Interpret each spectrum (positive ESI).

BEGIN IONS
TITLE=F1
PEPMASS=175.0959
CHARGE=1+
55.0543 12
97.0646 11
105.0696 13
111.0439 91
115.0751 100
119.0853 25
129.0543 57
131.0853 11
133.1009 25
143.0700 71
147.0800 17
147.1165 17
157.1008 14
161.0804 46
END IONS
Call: Likely Dimethyl adipate, COC(=O)CCCCC(=O)OC (C8H14O4, [M+H]+). Likely class: Fatty Acyls. Confidence 0.73. Eluted at 15.8 min.
Peak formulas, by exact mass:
  55.0543 C4H7+
  97.0646 C6H9O+ (loss of C2H6O3)
  111.0439 C6H7O2+ (loss of C2H8O2)
  115.0751 C6H11O2+ (loss of C2H4O2)
  129.0543 C6H9O3+ (loss of C2H6O)
  143.0700 C7H11O3+ (loss of CH4O)
  161.0804 C7H13O4+ (loss of CH2)
Candidates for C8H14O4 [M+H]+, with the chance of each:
  Dimethyl adipate, COC(=O)CCCCC(=O)OC 0.73
  none of these 0.27

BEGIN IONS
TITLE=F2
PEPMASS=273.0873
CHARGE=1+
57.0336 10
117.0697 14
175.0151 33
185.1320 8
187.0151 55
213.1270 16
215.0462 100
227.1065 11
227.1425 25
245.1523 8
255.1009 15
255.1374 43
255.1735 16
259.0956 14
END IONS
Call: By mass alone: 117.0697 C9H9+, 57.0336 C3H5O+. Eluted at 15.9 min.

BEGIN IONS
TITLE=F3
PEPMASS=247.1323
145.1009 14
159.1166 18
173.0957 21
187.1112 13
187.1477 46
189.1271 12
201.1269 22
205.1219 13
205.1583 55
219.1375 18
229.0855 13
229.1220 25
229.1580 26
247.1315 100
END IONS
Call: The ion is C15H19O3+. Confidence 1.00. Eluted at 16.1 min.
Peak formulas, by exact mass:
  145.1009 C11H13+
  159.1166 C12H15+ (loss of C3H4O3)
  173.0957 C12H13O+ (loss of C3H6O2)
  187.1112 C13H15O+ (loss of C2H4O2)
  189.1271 C13H17O+ (loss of C2H2O2)
  201.1269 C14H17O+ (loss of CH2O2)
  205.1219 C13H17O2+ (loss of C2H2O)
  219.1375 C14H19O2+ (loss of CO)
  229.1220 C15H17O2+ (loss of H2O)
  247.1315 C15H19O3+ (precursor)

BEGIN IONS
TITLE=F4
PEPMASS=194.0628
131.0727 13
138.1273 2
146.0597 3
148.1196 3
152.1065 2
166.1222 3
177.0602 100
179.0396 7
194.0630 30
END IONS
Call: Likely formula C10H11NOS ([M+H]+, ion C10H12NOS+). Confidence 0.87. Eluted at 15.7 min.
Peak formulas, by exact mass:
  131.0727 C9H9N+•
  177.0602 C10H11NS+•
  194.0630 C10H12NOS+ (precursor)
Candidates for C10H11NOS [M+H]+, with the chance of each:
  2,3-dimethyl-5-sulfinyl-6,7-dihydroindole, CC1=C(C)C2=CC(=S=O)CCC2=N1 0.11
  8-methylsulfinyl-6,7-dihydroquinoline, CS(=O)C1=c2ncccc2=CCC1 0.09
  CC1=CS(=O)c2ccccc2N1C 0.05
  none of these 0.75

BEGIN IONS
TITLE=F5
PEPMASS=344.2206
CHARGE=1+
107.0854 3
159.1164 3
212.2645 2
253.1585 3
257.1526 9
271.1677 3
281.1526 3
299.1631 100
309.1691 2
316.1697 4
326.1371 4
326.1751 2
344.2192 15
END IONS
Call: Ranked ion formulas (unconfirmed): C21H30NO3+ (score 0.48, explains 67%). Losses from the precursor: C2H7N to 299.1631. Eluted at 15.3 min.

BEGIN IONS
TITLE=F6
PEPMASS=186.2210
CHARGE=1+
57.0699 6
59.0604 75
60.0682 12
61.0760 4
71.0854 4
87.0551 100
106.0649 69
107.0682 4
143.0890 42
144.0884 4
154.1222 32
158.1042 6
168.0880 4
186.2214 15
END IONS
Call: Tentative composition C12H28N+. Much of the strong signal is not assigned to this ion. Eluted at 16.4 min.

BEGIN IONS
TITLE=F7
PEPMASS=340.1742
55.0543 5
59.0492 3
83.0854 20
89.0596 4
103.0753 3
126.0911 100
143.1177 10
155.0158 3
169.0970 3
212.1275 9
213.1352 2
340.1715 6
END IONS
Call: By mass alone: 83.0854 C6H11+, 55.0543 C4H7+. Eluted at 14.5 min.

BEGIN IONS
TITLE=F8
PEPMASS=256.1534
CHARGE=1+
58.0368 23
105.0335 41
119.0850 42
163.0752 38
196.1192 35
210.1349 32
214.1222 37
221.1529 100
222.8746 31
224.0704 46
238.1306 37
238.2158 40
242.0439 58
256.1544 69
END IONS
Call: Tentative composition C13H22NO4+. This spectrum alone may not be enough to confirm it. Eluted at 16.3 min.

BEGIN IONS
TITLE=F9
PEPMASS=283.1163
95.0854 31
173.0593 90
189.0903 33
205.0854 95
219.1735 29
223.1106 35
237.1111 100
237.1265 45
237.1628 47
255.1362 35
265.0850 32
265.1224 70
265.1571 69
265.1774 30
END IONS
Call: Tentative composition C14H19O6+. Eluted at 15.8 min.

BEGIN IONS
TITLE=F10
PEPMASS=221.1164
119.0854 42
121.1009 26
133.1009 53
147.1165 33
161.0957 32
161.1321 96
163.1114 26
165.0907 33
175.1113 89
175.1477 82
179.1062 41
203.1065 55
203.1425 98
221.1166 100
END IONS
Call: Likely formula C13H16O3 ([M+H]+, ion C13H17O3+). Confidence 0.75. Eluted at 16.4 min.
Peak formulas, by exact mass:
  119.0854 C9H11+
  121.1009 C9H13+
  133.1009 C10H13+ (loss of C3H4O3)
  147.1165 C11H15+ (loss of C2H2O3)
  161.0957 C11H13O+ (loss of C2H4O2)
  163.1114 C11H15O+ (loss of C2H2O2)
  165.0907 C10H13O2+ (loss of C3H4O)
  175.1113 C12H15O+ (loss of CH2O2)
  179.1062 C11H15O2+ (loss of C2H2O)
  203.1065 C13H15O2+ (loss of H2O)
  221.1166 C13H17O3+ (precursor)

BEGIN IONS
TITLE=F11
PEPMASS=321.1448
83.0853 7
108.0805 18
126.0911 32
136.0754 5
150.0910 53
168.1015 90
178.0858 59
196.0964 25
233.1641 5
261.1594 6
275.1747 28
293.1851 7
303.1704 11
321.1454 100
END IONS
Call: The ion is C19H22NaO3+. This ion alone may not settle the call. Much of the strong signal is not assigned to this ion. Eluted at 15.3 min.

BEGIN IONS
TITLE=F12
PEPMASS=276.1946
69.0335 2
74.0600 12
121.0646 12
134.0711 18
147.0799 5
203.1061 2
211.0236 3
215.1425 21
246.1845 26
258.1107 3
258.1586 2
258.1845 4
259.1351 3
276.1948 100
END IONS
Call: Tentative composition C17H26NO2+. Confidence 0.58. Eluted at 15.2 min.
Peak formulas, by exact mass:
  69.0335 C4H5O+
  74.0600 C3H8NO+
  121.0646 C8H9O+
  147.0799 C10H11O+
  203.1061 C13H15O2+ (loss of C4H11N)
  215.1425 C15H19O+ (loss of C2H7NO)
  246.1845 C16H24NO+ (loss of CH2O)
  258.1845 C17H24NO+ (loss of H2O)
  276.1948 C17H26NO2+ (precursor)
Candidates, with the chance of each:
  5-(4-methoxyphenyl)-3-methyl-1-oxa-3-azaspiro[5.5]undecane, COc1ccc(C2CN(C)COC23CCCCC3)cc1 as [M+H]+ 0.35
  Venlafaxine N-Oxide, COc1ccc(C(C[N+](C)(C)[O-])C2(O)CCCCC2)cc1 as [M+H-H2O]+ 0.05
  CN1COC2(CCCCC2)C(c2ccc(CO)cc2)C1 as [M+H]+ 0.05
  none of these 0.55

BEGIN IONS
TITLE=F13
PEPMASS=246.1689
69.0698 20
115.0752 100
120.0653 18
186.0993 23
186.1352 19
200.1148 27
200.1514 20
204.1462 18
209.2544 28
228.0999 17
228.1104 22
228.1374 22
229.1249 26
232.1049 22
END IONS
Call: Tentative composition C12H24NO4+. Eluted at 16.3 min.

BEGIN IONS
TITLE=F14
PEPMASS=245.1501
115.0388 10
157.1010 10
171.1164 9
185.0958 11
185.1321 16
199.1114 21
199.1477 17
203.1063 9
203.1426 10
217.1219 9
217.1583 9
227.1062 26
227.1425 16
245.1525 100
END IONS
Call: The ion is C14H22NaO2+. This ion alone may not settle the call. Eluted at 16.0 min.

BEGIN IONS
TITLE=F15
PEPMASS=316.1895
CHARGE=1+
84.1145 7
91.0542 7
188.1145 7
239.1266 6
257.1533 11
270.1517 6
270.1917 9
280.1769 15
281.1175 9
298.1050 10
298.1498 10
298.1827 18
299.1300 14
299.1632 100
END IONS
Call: Ranked ion formulas (unconfirmed): C19H26NO3+ (score 0.63, explains 28%). Under C19H26NO3+: peaks explained: 299.1632 C19H23O3+, 257.1533 C17H21O2+, 91.0542 C7H7+. Losses from the precursor: NH3 to 299.1632. Eluted at 15.3 min.

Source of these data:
Acquired on: Q Exactive HF
Method: LC-HRMS Q Exactive HF, positive mode
Setting: river, Luxembourg monitoring
Material: river surface water
Extract: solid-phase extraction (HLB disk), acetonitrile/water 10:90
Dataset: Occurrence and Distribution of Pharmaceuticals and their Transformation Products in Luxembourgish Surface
